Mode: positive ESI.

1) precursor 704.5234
{79.0544, 5} = C6H7+, {81.0701, 27} = C6H9+, {83.0857, 10} = C6H11+, {85.1013, 10} = C6H13+, {93.0700, 7} = C7H9+, {95.0856, 29} = C7H11+, {97.1013, 7} = C7H13+, {107.0856, 5} = C8H11+, {109.1012, 15} = C8H13+, {112.9997, 3},
{121.1011, 5} = C9H13+, {123.1168, 9} = C9H15+, {133.1010, 4}, {137.1325, 3}, {169.0262, 12} = C4H10O5P+, {239.2370, 5} = C16H31O+, {263.2362, 4} = C18H31O+, {447.3470, 4}, {574.4911, 8}, {575.5034, 100} = C37H67O4+,
{576.5069, 50}, {577.5100, 7}
Assignment: Ion C38H75NO8P+, likely [M+NH4]+ of C38H71O8P; structure open. Likely class: Glycerophospholipids. (p = 0.97). It comes off at 369 s.
Possible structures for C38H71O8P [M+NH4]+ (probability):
  CCCCCC=CCC=CCCCCCCCC(=O)OC(COC(=O)CCCCCCCCCCCCCCC)COP(=O)(O)OC: 30%
  CCCCCC=CCC=CCCCCCCCC(=O)OCC(COP(=O)(O)OC)OC(=O)CCCCCCCCCCCCCCC (in silico): 4%
  none of these: 66%

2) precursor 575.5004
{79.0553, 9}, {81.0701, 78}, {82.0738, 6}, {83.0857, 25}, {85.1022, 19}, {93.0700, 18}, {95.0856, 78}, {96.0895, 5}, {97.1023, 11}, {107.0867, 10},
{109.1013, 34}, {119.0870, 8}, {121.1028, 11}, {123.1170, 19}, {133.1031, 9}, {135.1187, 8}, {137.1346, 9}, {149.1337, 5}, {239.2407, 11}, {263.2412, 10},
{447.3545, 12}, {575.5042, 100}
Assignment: By mass alone: 123.1170 C9H15+, 109.1013 C8H13+, 95.0856 C7H11+, 93.0700 C7H9+, 83.0857 C6H11+, 81.0701 C6H9+. It comes off at 373 s.

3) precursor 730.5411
{79.0545, 12} = C6H7+, {81.0701, 44} = C6H9+, {83.0856, 16} = C6H11+, {85.1015, 12} = C6H13+, {89.0598, 15}, {93.0700, 18} = C7H9+, {95.0857, 46} = C7H11+, {97.1012, 14} = C7H13+, {107.0856, 14} = C8H11+, {109.1013, 24} = C8H13+,
{123.1169, 13} = C9H15+, {134.9819, 35}, {135.1186, 12}, {169.0263, 21} = C4H10O5P+, {573.4877, 22} = C37H65O4+, {574.4911, 12}, {575.5037, 100} = C37H67O4+, {576.5067, 23}, {600.5062, 20}, {601.5162, 41},
{602.5222, 16}, {619.4709, 36} = C34H68O7P+
Assignment: Tentative composition C40H77NO8P+. A better scan would help confirm this. (p = 0.73). It comes off at 373 s.

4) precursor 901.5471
{83.0866, 4}, {499.2141, 12}, {500.2273, 4}, {501.2359, 4}, {517.2241, 15}, {518.2289, 7}, {529.2233, 14}, {530.2383, 5}, {545.2180, 64} = C33H29N4O4+, {546.2212, 23},
{547.2242, 6}, {562.2294, 4}, {573.2137, 18} = C34H29N4O5+, {574.2182, 7}, {591.2685, 5}, {605.2397, 100} = C35H33N4O6+, {606.2433, 39}, {607.2468, 7}, {621.2321, 10} = C35H33N4O7+, {622.2554, 8} = C36H36N3O7+,
{623.2667, 23}, {624.2570, 9}
Assignment: Ion C55H73N4O7+, likely [M+H]+ of C55H72N4O7; structure open. Likely class: Tetrapyrroles and derivatives. A better scan would help confirm this. (p = 0.74). It comes off at 374 s.
Possible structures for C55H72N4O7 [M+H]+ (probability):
  C=Cc1c(C)c2cc3nc(c4c5[nH]c(cc6nc(cc1[nH]2)C(C=O)=C6CC)c(C)c5C(=O)C4(O)C(=O)OC)C(CCC(=O)OCC=C(C)CCCC(C)CCCC(C)CCCC(C)C)C3C: 25%
  none of these: 75%

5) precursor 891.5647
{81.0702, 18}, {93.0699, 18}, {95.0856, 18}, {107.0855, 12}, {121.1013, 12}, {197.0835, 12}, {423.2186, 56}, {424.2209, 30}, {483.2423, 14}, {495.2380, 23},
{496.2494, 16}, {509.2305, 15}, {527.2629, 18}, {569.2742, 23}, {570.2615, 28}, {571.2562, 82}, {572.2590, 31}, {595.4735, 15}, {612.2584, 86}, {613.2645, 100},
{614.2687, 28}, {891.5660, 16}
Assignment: By mass alone: 121.1013 C9H13+, 107.0855 C8H11+, 95.0856 C7H11+, 93.0699 C7H9+, 81.0702 C6H9+. It comes off at 375 s.

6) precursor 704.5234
{79.0544, 6} = C6H7+, {81.0701, 33} = C6H9+, {83.0857, 12} = C6H11+, {85.1013, 11} = C6H13+, {93.0699, 7} = C7H9+, {95.0856, 34} = C7H11+, {97.1013, 8} = C7H13+, {107.0855, 5} = C8H11+, {109.1013, 20} = C8H13+, {121.1012, 6} = C9H13+,
{123.1168, 11} = C9H15+, {133.1012, 4} = C10H13+, {137.1325, 5} = C10H17+, {169.0261, 13} = C4H10O5P+, {239.2366, 4} = C16H31O+, {263.2366, 5} = C18H31O+, {313.2728, 4} = C19H37O3+, {447.3470, 4}, {574.4921, 5}, {575.5034, 100} = C37H67O4+,
{576.5070, 50}, {577.5105, 8}
Assignment: Tentatively CCCCCC=CCC=CCCCCCCCC(=O)OC(COC(=O)CCCCCCCCCCCCCCC)COP(=O)(O)OC or a related isomer (C38H71O8P, [M+NH4]+). Likely class: Glycerophospholipids. (p = 0.54). It comes off at 375 s.
Possible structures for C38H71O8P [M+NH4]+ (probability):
  CCCCCC=CCC=CCCCCCCCC(=O)OC(COC(=O)CCCCCCCCCCCCCCC)COP(=O)(O)OC: 54%
  CCCCCC=CCC=CCCCCCCCC(=O)OCC(COP(=O)(O)OC)OC(=O)CCCCCCCCCCCCCCC (in silico): 4%
  CCCCCC=CCCCCCCCC(=O)OCC(COP(=O)(O)OC)OC(=O)CCCCCCCC=CCCCCCCCCC: 3%
  none of these: 39%

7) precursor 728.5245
{79.0545, 15} = C6H7+, {81.0701, 53} = C6H9+, {83.0857, 12} = C6H11+, {93.0700, 22} = C7H9+, {95.0856, 49} = C7H11+, {97.1022, 8} = C7H13+, {105.0700, 8} = C8H9+, {107.0856, 15} = C8H11+, {109.1013, 24} = C8H13+, {119.0871, 8},
{121.1012, 14} = C9H13+, {123.1171, 13} = C9H15+, {133.1014, 10} = C10H13+, {135.1171, 9} = C10H15+, {169.0260, 17} = C4H10O5P+, {263.2417, 9}, {573.4894, 32} = C37H65O4+, {575.5035, 25} = C37H67O4+, {598.4910, 13}, {599.5029, 100} = C39H67O4+,
{600.5065, 46}, {601.5157, 26}
Assignment: Tentative composition C40H75NO8P+. (p = 0.79). It comes off at 377 s.

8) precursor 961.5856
{81.0707, 10} = C6H9+, {85.0290, 4} = C4H5O2+, {91.0395, 4} = C3H7O3+, {95.0864, 5} = C7H11+, {97.0291, 3} = C5H5O2+, {107.0865, 4} = C8H11+, {347.0991, 3} = C14H19O10+, {365.1086, 3}, {405.1455, 12} = C23H21N2O5+, {480.4065, 3} = C29H54NO4+,
{519.2978, 5}, {521.3110, 8}, {551.6156, 3}, {578.3090, 3}, {606.2592, 3} = C23H44NO17+, {681.3479, 27}, {682.3636, 15} = C31H56NO15+, {683.3733, 12} = C34H55N2O12+, {697.0561, 3}, {961.5818, 100} = precursor
Assignment: Tentative composition C48H85N2O17+. A better scan would help confirm this. (p = 0.69). It comes off at 377 s.

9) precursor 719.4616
{79.0550, 6} = C6H7+, {81.0701, 31} = C6H9+, {83.0864, 6} = C6H11+, {93.0700, 10} = C7H9+, {95.0856, 29} = C7H11+, {97.1022, 5} = C7H13+, {107.0867, 7}, {109.1023, 9}, {119.0871, 6}, {120.9662, 51},
{121.1027, 7}, {123.1184, 9}, {133.1025, 3}, {135.1180, 3}, {161.1337, 3}, {439.2274, 3}, {599.5023, 34} = C37H68NaO4+, {600.5073, 20}, {621.4863, 100} = C39H66NaO4+, {622.4895, 47},
{623.4958, 10}, {719.4628, 26} = precursor
Assignment: Tentative composition C39H69NaO8P+. (p = 0.55). It comes off at 380 s.

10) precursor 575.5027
{79.0545, 19} = C6H7+, {81.0701, 75} = C6H9+, {82.0739, 4}, {83.0858, 24} = C6H11+, {85.1014, 25} = C6H13+, {91.0552, 10} = C7H7+, {93.0702, 18} = C7H9+, {95.0856, 83} = C7H11+, {96.0899, 8}, {97.1012, 14} = C7H13+,
{107.0856, 14} = C8H11+, {109.1013, 36} = C8H13+, {119.0858, 15} = C9H11+, {121.1014, 14} = C9H13+, {123.1184, 17}, {133.1031, 9}, {137.1345, 8}, {149.1343, 4}, {239.2407, 10}, {263.2408, 9},
{447.3544, 9}, {575.5042, 100} = precursor
Assignment: Tentative composition C37H67O4+. It comes off at 380 s.

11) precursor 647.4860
{81.0708, 3} = C6H9+, {83.0865, 2} = C6H11+, {93.0709, 1} = C7H9+, {95.0866, 3}, {97.1023, 1}, {109.1024, 2}, {111.0818, 2}, {121.1024, 1}, {123.1183, 1}, {177.0547, 6} = C10H9O3+,
{178.0581, 3}, {277.2212, 1}, {313.2733, 3} = C19H37O3+, {314.2812, 1}, {335.1822, 1} = C17H28NaO5+, {335.2191, 29} = C18H32NaO4+, {336.2222, 7}, {337.2798, 2}, {391.2456, 17} = C21H36NaO5+, {392.2487, 5},
{613.4957, 2}, {647.4861, 100} = precursor
Assignment: Ion C37H68NaO7+, likely [M+Na]+ of C37H68O7; structure open. Likely class: Glycerolipids. A better scan would help confirm this. (p = 0.75). It comes off at 381 s.

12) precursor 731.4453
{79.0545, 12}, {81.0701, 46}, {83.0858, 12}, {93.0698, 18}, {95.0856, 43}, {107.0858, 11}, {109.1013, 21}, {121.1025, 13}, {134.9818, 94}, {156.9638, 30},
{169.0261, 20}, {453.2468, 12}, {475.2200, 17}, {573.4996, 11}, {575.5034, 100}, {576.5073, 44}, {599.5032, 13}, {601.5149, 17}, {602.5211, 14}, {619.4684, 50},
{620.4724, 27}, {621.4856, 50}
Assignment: By mass alone: 109.1013 C8H13+, 107.0858 C8H11+, 95.0856 C7H11+, 93.0698 C7H9+, 83.0858 C6H11+, 81.0701 C6H9+, 79.0545 C6H7+. It comes off at 381 s.

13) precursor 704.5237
{79.0544, 4} = C6H7+, {81.0701, 32} = C6H9+, {83.0857, 14} = C6H11+, {85.1013, 12} = C6H13+, {93.0701, 8} = C7H9+, {95.0856, 34} = C7H11+, {97.1012, 8} = C7H13+, {107.0855, 6} = C8H11+, {109.1012, 19} = C8H13+, {112.9998, 4},
{121.1011, 7} = C9H13+, {123.1169, 11} = C9H15+, {135.1171, 4} = C10H15+, {137.1342, 4}, {169.0261, 14} = C4H10O5P+, {239.2368, 5} = C16H31O+, {263.2368, 4} = C18H31O+, {447.3459, 4}, {574.4915, 6}, {575.5033, 100} = C37H67O4+,
{576.5071, 50}, {577.5099, 9}
Assignment: Tentatively CCCCCC=CCC=CCCCCCCCC(=O)OC(COC(=O)CCCCCCCCCCCCCCC)COP(=O)(O)OC or a related isomer (C38H71O8P, [M+NH4]+). Likely class: Glycerophospholipids. (p = 0.54). It comes off at 382 s.
Possible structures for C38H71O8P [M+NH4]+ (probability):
  CCCCCC=CCC=CCCCCCCCC(=O)OC(COC(=O)CCCCCCCCCCCCCCC)COP(=O)(O)OC: 54%
  CCCCCC=CCC=CCCCCCCCC(=O)OCC(COP(=O)(O)OC)OC(=O)CCCCCCCCCCCCCCC (in silico): 4%
  CCCCCC=CCCCCCCCC(=O)OCC(COP(=O)(O)OC)OC(=O)CCCCCCCC=CCCCCCCCCC: 3%
  none of these: 39%

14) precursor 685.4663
{79.0546, 4} = C6H7+, {81.0701, 21} = C6H9+, {83.0864, 10} = C6H11+, {85.1022, 8} = C6H13+, {93.0710, 7}, {95.0857, 27} = C7H11+, {97.1020, 4} = C7H13+, {105.0711, 3}, {107.0868, 7}, {109.1012, 17} = C8H13+,
{119.0863, 3} = C9H11+, {121.1025, 8}, {133.1022, 3} = C10H13+, {134.9833, 3}, {135.1182, 3}, {149.1340, 3}, {169.0282, 9}, {313.2766, 3}, {573.4866, 14}, {574.5031, 9},
{575.5036, 45}, {685.4656, 100} = precursor
Assignment: Tentative composition C41H65O8+. This ion alone may not settle the call. (p = 0.76). It comes off at 382 s.

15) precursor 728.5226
{79.0545, 14} = C6H7+, {81.0700, 52} = C6H9+, {83.0858, 10} = C6H11+, {93.0700, 22} = C7H9+, {95.0856, 45} = C7H11+, {97.1022, 7} = C7H13+, {105.0699, 7} = C8H9+, {107.0856, 12} = C8H11+, {109.1013, 25} = C8H13+, {119.0869, 8},
{121.1011, 15} = C9H13+, {123.1169, 15} = C9H15+, {133.1013, 12} = C10H13+, {135.1167, 11} = C10H15+, {169.0262, 21} = C4H10O5P+, {473.2036, 8}, {573.4872, 22} = C37H65O4+, {575.5037, 24} = C37H67O4+, {598.4915, 13}, {599.5027, 100} = C39H67O4+,
{600.5071, 47}, {601.5165, 31}
Assignment: Likely CCCCCC=CCC=CCCCCCCCC(=O)OCC(COP(=O)(O)OC)OC(=O)CCCCCCCC=CCC=CCCCCC or a close isomer (C40H71O8P, [M+NH4]+). (p = 0.71). It comes off at 382 s.
Possible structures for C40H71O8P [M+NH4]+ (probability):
  CCCCCC=CCC=CCCCCCCCC(=O)OCC(COP(=O)(O)OC)OC(=O)CCCCCCCC=CCC=CCCCCC: 71%
  CCC=CCC=CCC=CCCCCCCCCCC(=O)OC(COC(=O)CCCCCCCC=CCCCCCC)COP(=O)(O)OC: 3%
  none of these: 26%

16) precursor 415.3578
{83.0857, 2}, {95.0856, 3}, {119.0856, 3}, {123.0805, 3}, {135.0804, 4}, {149.0963, 3}, {151.0755, 100} = C9H11O2+, {152.0788, 10}, {165.0912, 5} = C10H13O2+, {177.0911, 33} = C11H13O2+,
{178.0945, 4}, {191.1068, 25} = C12H15O2+, {192.1100, 3}, {205.1225, 18} = C13H17O2+, {206.1261, 3}, {219.1382, 3}, {415.3612, 4} = precursor
Assignment: Tentative composition C28H47O2+. Likely class: Prenol lipids. (p = 0.87). It comes off at 387 s.
Possible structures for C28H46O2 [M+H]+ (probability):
  CC(C)=CCCC(C)CCCC(C)CCCC1(C)CCc2cc(O)c(C)c(C)c2O1: 28%
  CC(C)=CCCC(C)CCCC(C)CCCC1(C)CCc2c(C)c(O)cc(C)c2O1: 13%
  none of these: 59%

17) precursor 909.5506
{81.0708, 3}, {314.1755, 3}, {332.1922, 9}, {360.1874, 6}, {378.1924, 18} = C20H28NO6+, {537.2266, 29}, {538.2295, 11}, {543.2772, 3}, {555.2363, 21} = C33H32N4NaO3+, {556.2513, 8},
{571.2373, 3}, {581.2161, 58} = C34H30N4NaO4+, {582.2179, 22}, {587.2602, 16}, {588.2723, 3}, {599.2352, 3}, {613.2551, 10} = C38H38NaO6+, {614.2549, 7} = C39H36NO6+, {631.2527, 100}, {632.2571, 47},
{633.2691, 8}, {909.5502, 54} = precursor
Assignment: Ion C55H74N4NaO6+, likely [M+Na]+ of C55H74N4O6; structure open. Likely class: Tetrapyrroles and derivatives. This ion alone may not settle the call. (p = 0.87). It comes off at 388 s.

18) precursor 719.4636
{79.0547, 7} = C6H7+, {81.0700, 28} = C6H9+, {83.0858, 3}, {91.0546, 5} = C7H7+, {93.0703, 8} = C7H9+, {95.0857, 28} = C7H11+, {107.0858, 3}, {109.1011, 12} = C8H13+, {120.9662, 51}, {121.1020, 8} = C9H13+,
{123.1174, 3}, {133.1020, 7} = C10H13+, {135.1170, 3}, {147.1173, 2}, {263.2385, 2}, {599.5046, 29}, {600.5058, 16}, {601.5198, 6}, {621.4856, 100} = C39H66NaO4+, {622.4887, 49},
{623.4980, 10}, {719.4606, 15} = precursor
Assignment: Tentative composition C39H69NaO8P+. (p = 0.55). It comes off at 388 s.

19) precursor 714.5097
{79.0545, 12} = C6H7+, {81.0701, 45} = C6H9+, {83.0857, 10} = C6H11+, {91.0543, 9} = C7H7+, {93.0699, 17} = C7H9+, {95.0856, 38} = C7H11+, {97.1013, 9} = C7H13+, {107.0856, 14} = C8H11+, {109.1012, 20} = C8H13+, {121.1012, 13} = C9H13+,
{123.1169, 12} = C9H15+, {133.1012, 9} = C10H13+, {135.1170, 12} = C10H15+, {245.2268, 11} = C18H29+, {262.2527, 95} = C18H32N+, {263.2605, 19}, {280.2643, 9} = C18H34NO+, {337.2735, 8} = C21H37O3+, {516.4791, 13} = C34H62NO2+, {599.5035, 100},
{600.5081, 43}, {601.5127, 14}
Assignment: Tentative composition C39H73NO8P+. (p = 0.70). It comes off at 389 s.

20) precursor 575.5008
{79.0544, 20} = C6H7+, {81.0701, 88} = C6H9+, {83.0859, 32} = C6H11+, {85.1014, 25} = C6H13+, {91.0549, 4} = C7H7+, {93.0702, 22} = C7H9+, {95.0856, 81} = C7H11+, {96.0899, 5}, {97.1021, 18} = C7H13+, {105.0707, 4} = C8H9+,
{107.0868, 18}, {109.1014, 49} = C8H13+, {119.0870, 15}, {121.1027, 13}, {123.1169, 23} = C9H15+, {133.1023, 6} = C10H13+, {135.1179, 5} = C10H15+, {137.1336, 6}, {239.2398, 10}, {263.2393, 4},
{447.3547, 13}, {575.5034, 100} = precursor
Assignment: Tentative composition C37H67O4+. This spectrum alone may not be enough to confirm it. (p = 0.67). It comes off at 390 s.

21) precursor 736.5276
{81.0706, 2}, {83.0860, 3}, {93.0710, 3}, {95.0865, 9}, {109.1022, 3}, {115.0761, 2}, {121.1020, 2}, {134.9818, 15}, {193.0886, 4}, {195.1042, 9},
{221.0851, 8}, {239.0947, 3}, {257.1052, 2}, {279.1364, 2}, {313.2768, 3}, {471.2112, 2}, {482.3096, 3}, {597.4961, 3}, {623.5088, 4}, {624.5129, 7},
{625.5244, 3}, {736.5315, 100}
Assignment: By mass alone: 115.0761 C6H11O2+, 83.0860 C6H11+, 81.0706 C6H9+. It comes off at 390 s.

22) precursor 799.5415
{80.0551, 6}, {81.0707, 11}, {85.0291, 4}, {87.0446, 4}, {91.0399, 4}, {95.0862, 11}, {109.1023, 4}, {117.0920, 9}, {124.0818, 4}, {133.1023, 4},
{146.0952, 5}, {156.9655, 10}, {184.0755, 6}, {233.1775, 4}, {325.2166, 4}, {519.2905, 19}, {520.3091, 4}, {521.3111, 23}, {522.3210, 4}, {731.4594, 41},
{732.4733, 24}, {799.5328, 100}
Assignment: By mass alone: 95.0862 C7H11+, 87.0446 C4H7O2+, 85.0291 C4H5O2+, 81.0707 C6H9+. It comes off at 391 s.

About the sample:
Source: Zea mays with Bacillus subtilis
MS platform: Q-Exactive
Preparation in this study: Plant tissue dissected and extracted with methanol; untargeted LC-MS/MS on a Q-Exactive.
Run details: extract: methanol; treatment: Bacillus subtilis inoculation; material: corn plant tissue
Dataset: Corn-Bacillus Interaction V
MassIVE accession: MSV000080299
